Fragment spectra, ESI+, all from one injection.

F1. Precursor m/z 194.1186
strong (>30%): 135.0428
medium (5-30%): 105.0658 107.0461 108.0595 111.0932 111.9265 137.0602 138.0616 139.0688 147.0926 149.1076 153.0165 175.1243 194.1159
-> Ion formula probably C11H16NO2+. This scan alone may not settle the call. Much of the strong signal is not assigned to this ion. It comes off at 730 s.

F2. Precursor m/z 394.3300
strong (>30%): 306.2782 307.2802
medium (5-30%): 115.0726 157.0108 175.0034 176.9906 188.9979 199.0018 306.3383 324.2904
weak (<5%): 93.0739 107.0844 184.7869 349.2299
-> Main product ions: 324.2904 C20H38NO2+, 306.2782 C20H36NO+, 107.0844 C8H11+. Ion formula probably C24H44NO3+. It comes off at 735 s.

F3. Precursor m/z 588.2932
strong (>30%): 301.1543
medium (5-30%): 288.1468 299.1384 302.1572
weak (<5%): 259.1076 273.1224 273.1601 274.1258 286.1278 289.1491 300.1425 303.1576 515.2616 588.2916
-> Candidate ion formulas, none certain: C28H47NO10P+ (100% of fragment height). It comes off at 795 s.

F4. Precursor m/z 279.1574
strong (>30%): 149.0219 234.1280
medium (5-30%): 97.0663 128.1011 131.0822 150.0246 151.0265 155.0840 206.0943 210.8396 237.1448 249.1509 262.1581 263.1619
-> The ion is C16H23O4+. This scan alone may not settle the call. It comes off at 807 s.

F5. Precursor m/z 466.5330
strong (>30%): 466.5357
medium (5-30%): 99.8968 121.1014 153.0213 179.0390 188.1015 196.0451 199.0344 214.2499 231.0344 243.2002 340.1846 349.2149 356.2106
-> Ion formula probably C32H68N+. It comes off at 821 s.

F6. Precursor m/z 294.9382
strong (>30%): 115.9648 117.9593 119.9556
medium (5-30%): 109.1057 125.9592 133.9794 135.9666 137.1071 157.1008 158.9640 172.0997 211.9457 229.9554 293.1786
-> Not annotated. It comes off at 885 s.

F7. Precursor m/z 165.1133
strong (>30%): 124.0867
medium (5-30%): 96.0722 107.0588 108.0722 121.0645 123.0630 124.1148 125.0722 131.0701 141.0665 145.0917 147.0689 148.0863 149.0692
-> Fragment formulas: 148.0863 C8H10N3+, 124.0867 C6H10N3+. Ion formula probably C8H13N4+. It comes off at 971 s.

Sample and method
Listed for the study as a whole: Homo sapiens, Rattus norvegicus
Mass spectrometer: maXis
Preparation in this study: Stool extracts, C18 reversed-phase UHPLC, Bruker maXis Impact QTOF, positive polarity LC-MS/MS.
Material: stool
Method: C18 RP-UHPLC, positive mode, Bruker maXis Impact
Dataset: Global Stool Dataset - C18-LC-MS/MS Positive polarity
